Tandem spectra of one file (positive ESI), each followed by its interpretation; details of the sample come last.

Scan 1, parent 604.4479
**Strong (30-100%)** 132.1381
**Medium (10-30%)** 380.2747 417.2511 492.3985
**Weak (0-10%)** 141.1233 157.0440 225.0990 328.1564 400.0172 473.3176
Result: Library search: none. No confident formula. Small ions: 132.1381 C7H18NO+. RT 38.8 min.

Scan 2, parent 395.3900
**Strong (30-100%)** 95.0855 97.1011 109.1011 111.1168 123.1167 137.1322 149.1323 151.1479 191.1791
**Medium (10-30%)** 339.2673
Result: Ion C26H51O2+, likely [M+H]+ of C26H50O2; structure open. Estimated probability 0.80. RT 37.4 min.
Annotated peaks: 95.0855 C7H11+ | 97.1011 C7H13+ | 109.1011 C8H13+ | 111.1168 C8H15+ | 123.1167 C9H15+ | 137.1322 C10H17+ | 149.1323 C11H17+ | 151.1479 C11H19+ | 191.1791 C14H23+

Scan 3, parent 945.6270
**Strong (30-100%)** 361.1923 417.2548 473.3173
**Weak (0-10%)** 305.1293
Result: Tentative composition C58H91O6P2+. Class: Benzene and substituted derivatives. Estimated probability 0.65. RT 38.8 min.
Possible structures for C29H45O3P [2M+H]+ (probability): bis(2,4-ditert-butylphenyl) methyl phosphite, COP(Oc1ccc(C(C)(C)C)cc1C(C)(C)C)Oc1ccc(C(C)(C)C)cc1C(C)(C)C: 29% | CC(C)(C)c1ccc(OP(C)(=O)Oc2ccc(C(C)(C)C)cc2C(C)(C)C)c(C(C)(C)C)c1: 11% | other: 60%

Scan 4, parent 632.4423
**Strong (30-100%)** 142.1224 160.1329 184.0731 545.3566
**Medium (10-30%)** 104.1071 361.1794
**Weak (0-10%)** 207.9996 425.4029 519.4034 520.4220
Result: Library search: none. No confident formula. Small ions: 104.1071 C5H14NO+. Possible markers: 104.1071 (choline). RT 38.9 min.

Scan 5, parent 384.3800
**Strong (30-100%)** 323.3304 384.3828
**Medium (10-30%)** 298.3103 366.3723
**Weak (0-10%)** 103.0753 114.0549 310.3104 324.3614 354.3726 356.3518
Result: Ion C24H50NO2+, likely [M+H]+ of C24H49NO2; structure open. Estimated probability 0.76. RT 38.5 min.
Annotated peaks: 103.0753 C5H11O2+ | 298.3103 C19H40NO+ (loss of C5H10O) | 310.3104 C20H40NO+ (loss of C4H10O) | 323.3304 C22H43O+ (loss of C2H7NO) | 324.3614 C22H46N+ (loss of C2H4O2) | 354.3726 C23H48NO+ (loss of CH2O) | 356.3518 C22H46NO2+ (loss of C2H4) | 366.3723 C24H48NO+ (loss of H2O) | 384.3828 C24H50NO2+ (precursor)
Possible structures for C24H49NO2 [M+H]+ (probability): NAE 22:0, CCCCCCCCCCCCCCCCCCCCCC(=O)NCCO: 29% | other: 71%

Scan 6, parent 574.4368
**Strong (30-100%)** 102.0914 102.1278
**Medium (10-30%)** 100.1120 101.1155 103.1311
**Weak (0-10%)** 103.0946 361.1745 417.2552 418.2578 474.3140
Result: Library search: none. No confident formula. Small ions: 102.1278 C6H16N+, 100.1120 C6H14N+. RT 38.9 min.

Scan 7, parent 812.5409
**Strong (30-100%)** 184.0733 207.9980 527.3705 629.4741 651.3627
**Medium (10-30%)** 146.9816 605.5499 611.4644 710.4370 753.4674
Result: A weak lead: PS 38:4, C44H78NO10P, [M+H]+. Estimated probability 0.50. RT 38.3 min.
Annotated peaks: 184.0733 C5H15NO4P+ | 605.5499 C39H73O4+ | 710.4370 C38H65NO9P+ | 753.4674 C41H70O10P+ (loss of C3H9N)

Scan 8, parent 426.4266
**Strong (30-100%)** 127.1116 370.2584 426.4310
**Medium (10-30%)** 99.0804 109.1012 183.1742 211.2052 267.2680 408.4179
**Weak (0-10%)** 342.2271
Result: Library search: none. No confident formula. Losses from the precursor: H2O to 408.4179. Small ions: 109.1012 C8H13+. RT 38.3 min.

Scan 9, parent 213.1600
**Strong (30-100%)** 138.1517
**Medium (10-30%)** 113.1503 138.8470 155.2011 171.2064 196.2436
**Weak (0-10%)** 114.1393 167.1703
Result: Ion formula C11H21N2O2+; adduct and structure open. A better scan would help confirm this. Much of the strong signal is not assigned to this ion. RT 37.1 min.

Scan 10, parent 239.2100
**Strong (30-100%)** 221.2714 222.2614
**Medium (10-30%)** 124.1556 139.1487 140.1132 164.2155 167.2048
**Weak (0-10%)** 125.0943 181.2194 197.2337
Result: Ion formula C14H27N2O+; adduct and structure open. A better scan would help confirm this. Much of the strong signal is not assigned to this ion. RT 37.1 min.

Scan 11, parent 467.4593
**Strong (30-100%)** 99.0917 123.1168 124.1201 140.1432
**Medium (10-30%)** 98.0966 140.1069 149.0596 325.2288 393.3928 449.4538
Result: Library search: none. No confident formula. Small ions: 140.1432 C9H18N+, 123.1168 C9H15+, 99.0917 C5H11N2+, 98.0966 C6H12N+. RT 38.6 min.

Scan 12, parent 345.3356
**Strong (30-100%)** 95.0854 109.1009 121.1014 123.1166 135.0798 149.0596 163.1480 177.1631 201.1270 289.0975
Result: Tentative composition C21H45O3+. A better scan would help confirm this. RT 38.1 min.

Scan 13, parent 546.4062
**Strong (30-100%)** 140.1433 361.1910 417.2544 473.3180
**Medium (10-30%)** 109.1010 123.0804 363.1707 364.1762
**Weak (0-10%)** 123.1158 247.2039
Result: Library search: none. No confident formula. Small ions: 140.1433 C9H18N+, 109.1010 C8H13+. RT 38.9 min.

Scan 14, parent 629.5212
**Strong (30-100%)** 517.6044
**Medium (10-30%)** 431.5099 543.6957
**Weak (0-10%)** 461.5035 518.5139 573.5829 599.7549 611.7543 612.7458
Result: Reads as inorganic or metal-containing ion. A better scan would help confirm this. Estimated probability 0.78. RT 37.2 min.

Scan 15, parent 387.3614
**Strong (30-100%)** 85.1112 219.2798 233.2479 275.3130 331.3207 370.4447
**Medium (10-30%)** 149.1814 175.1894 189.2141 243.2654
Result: Ion formula C27H47O+; adduct and structure open. A better scan would help confirm this. Much of the strong signal is not assigned to this ion. RT 36.9 min.

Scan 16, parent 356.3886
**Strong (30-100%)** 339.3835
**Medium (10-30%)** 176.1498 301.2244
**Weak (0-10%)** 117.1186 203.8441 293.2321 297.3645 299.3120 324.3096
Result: Tentative composition C23H50NO+. A better scan would help confirm this. RT 38.4 min.

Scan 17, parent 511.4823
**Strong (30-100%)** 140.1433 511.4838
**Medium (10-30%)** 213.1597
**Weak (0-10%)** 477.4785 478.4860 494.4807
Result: Tentative composition C31H63N2O3+. Estimated probability 0.57. RT 39.1 min.
Annotated peaks: 140.1433 C9H18N+ | 213.1597 C11H21N2O2+ | 511.4838 C31H63N2O3+ (precursor)

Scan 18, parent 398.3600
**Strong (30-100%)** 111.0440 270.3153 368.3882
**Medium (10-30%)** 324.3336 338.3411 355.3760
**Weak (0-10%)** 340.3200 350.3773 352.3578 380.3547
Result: Tentatively 6-(octadecylamino)-6-oxohexanoic acid, CCCCCCCCCCCCCCCCCCNC(=O)CCCCC(=O)O or a related isomer (C24H47NO3, [M+H]+). Estimated probability 0.50. RT 37.5 min.
Annotated peaks: 111.0440 C6H7O2+ | 270.3153 C18H40N+ | 338.3411 C22H44NO+ (loss of C2H4O2) | 340.3200 C21H42NO2+ (loss of C3H6O) | 352.3578 C23H46NO+ (loss of CH2O2)
Possible structures for C24H47NO3 [M+H]+ (probability): 6-(octadecylamino)-6-oxohexanoic acid, CCCCCCCCCCCCCCCCCCNC(=O)CCCCC(=O)O: 25% | CCCCCCCCCCCCCCCCCCNC(CCC(C)=O)C(=O)O (in silico): 3% | other: 72%

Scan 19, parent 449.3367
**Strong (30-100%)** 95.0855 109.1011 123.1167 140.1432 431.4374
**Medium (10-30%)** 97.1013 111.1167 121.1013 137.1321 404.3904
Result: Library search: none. Formula candidates: C26H45N2O4+ (score 0.44, explains 81%). Small ions: 140.1432 C9H18N+, 137.1321 C10H17+, 123.1167 C9H15+, 121.1013 C9H13+, 111.1167 C8H15+, 109.1011 C8H13+, 97.1013 C7H13+, 95.0855 C7H11+. RT 37.7 min.

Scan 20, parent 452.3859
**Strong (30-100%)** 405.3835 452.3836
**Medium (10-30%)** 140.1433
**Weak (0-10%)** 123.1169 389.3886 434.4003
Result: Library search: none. Formula candidates: C26H50N3O3+ (score 0.08, explains 86%). Small ions: 140.1433 C9H18N+. RT 37.4 min.

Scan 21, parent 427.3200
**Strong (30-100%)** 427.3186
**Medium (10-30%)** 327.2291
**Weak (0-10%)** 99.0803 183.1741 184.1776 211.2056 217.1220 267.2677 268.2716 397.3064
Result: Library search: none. No confident formula. RT 37.5 min.

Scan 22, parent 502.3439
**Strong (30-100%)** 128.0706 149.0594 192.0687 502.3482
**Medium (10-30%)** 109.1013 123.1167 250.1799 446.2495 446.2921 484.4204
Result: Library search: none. No confident formula. Small ions: 123.1167 C9H15+, 109.1013 C8H13+. RT 38.2 min.

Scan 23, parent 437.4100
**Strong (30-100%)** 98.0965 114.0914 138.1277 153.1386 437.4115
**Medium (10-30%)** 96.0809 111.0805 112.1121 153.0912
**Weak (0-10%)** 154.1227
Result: Tentative composition C27H53N2O2+. Estimated probability 0.56. RT 37.4 min.
Annotated peaks: 96.0809 C6H10N+ | 98.0965 C6H12N+ | 111.0805 C7H11O+ | 112.1121 C7H14N+ | 114.0914 C6H12NO+ | 138.1277 C9H16N+ | 153.0912 C9H13O2+ | 153.1386 C9H17N2+ | 154.1227 C9H16NO+ | 437.4115 C27H53N2O2+ (precursor)

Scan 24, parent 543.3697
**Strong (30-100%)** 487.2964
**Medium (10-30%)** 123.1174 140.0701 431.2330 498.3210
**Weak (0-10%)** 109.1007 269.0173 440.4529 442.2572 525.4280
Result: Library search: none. No confident formula. Small ions: 123.1174 C9H15+, 109.1007 C8H13+. RT 38.0 min.

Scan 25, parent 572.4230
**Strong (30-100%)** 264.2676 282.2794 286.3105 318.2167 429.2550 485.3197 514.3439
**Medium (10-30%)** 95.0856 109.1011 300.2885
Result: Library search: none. No confident formula. Small ions: 109.1011 C8H13+, 95.0856 C7H11+. RT 38.2 min.

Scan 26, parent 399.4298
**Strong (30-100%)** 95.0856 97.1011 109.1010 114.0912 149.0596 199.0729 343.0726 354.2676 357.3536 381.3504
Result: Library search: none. No confident formula. Small ions: 109.1010 C8H13+, 97.1011 C7H13+, 95.0856 C7H11+. RT 36.9 min.

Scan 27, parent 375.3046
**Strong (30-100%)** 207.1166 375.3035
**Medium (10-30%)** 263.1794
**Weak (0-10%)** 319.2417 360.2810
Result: Tentative composition C28H39+. Estimated probability 0.75. RT 37.3 min.
Annotated peaks: 207.1166 C16H15+ | 263.1794 C20H23+ | 319.2417 C24H31+ (loss of C4H8) | 375.3035 C28H39+ (precursor)

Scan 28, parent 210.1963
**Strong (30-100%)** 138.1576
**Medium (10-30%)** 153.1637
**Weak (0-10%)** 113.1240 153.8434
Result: Ion formula C12H24N3+; adduct and structure open. A better scan would help confirm this. Much of the strong signal is not assigned to this ion. RT 38.8 min.

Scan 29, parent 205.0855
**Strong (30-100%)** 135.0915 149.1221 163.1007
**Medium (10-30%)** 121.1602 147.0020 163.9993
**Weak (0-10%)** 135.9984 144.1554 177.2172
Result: Ion formula C12H13O3+; adduct and structure open. A better scan would help confirm this. Much of the strong signal is not assigned to this ion. RT 37.0 min.

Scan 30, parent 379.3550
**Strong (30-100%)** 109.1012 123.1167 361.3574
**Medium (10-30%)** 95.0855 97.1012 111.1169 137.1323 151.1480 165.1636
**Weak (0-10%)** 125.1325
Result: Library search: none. No confident formula. Small ions: 165.1636 C12H21+, 151.1480 C11H19+, 137.1323 C10H17+, 125.1325 C9H17+, 123.1167 C9H15+, 111.1169 C8H15+, 109.1012 C8H13+, 97.1012 C7H13+, 95.0855 C7H11+. RT 38.1 min.

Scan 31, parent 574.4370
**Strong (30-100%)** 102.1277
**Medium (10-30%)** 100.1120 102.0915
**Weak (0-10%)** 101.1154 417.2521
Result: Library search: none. Formula candidates: C35H61NO3P+ (score 0.11, explains 85%). Small ions: 102.1277 C6H16N+, 100.1120 C6H14N+. RT 39.0 min.

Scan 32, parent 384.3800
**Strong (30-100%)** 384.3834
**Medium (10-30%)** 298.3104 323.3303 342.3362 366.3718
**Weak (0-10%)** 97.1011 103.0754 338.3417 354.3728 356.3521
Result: Tentative composition C24H50NO2+. Estimated probability 0.79. RT 37.3 min.
Annotated peaks: 97.1011 C7H13+ | 103.0754 C5H11O2+ | 298.3104 C19H40NO+ (loss of C5H10O) | 323.3303 C22H43O+ (loss of C2H7NO) | 338.3417 C22H44NO+ (loss of C2H6O) | 342.3362 C21H44NO2+ (loss of C3H6) | 354.3728 C23H48NO+ (loss of CH2O) | 356.3521 C22H46NO2+ (loss of C2H4) | 366.3718 C24H48NO+ (loss of H2O) | 384.3834 C24H50NO2+ (precursor)

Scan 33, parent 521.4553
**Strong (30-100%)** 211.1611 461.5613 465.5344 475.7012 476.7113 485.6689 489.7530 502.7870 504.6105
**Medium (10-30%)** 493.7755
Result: Ion formula C33H61O4+; adduct and structure open. A better scan would help confirm this. RT 37.5 min.

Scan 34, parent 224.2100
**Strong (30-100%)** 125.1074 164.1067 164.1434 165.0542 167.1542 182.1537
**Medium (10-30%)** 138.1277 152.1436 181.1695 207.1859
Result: Tentative composition C13H26N3+. This spectrum alone may not be enough to confirm it. Estimated probability 0.73. RT 37.7 min.
Annotated peaks: 125.1074 C7H13N2+ (loss of C6H13N) | 138.1277 C9H16N+ (loss of C4H10N2) | 152.1436 C10H18N+ (loss of C3H8N2) | 164.1434 C11H18N+ (loss of C2H8N2) | 167.1542 C10H19N2+ (loss of C3H7N) | 181.1695 C11H21N2+ (loss of C2H5N) | 207.1859 C13H23N2+ (loss of NH3)

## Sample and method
Sample origin: Homo sapiens
MS platform: LTQ Orbitrap Velos
Study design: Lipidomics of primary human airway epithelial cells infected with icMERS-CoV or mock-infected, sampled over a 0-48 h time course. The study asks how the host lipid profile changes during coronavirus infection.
Sample metadata: material: primary human airway epithelial cells; time: 24 h; method: lipidomics LC-MS/MS positive mode, HSS T3 column, LTQ Orbitrap Velos; treatment: mock infection
Study: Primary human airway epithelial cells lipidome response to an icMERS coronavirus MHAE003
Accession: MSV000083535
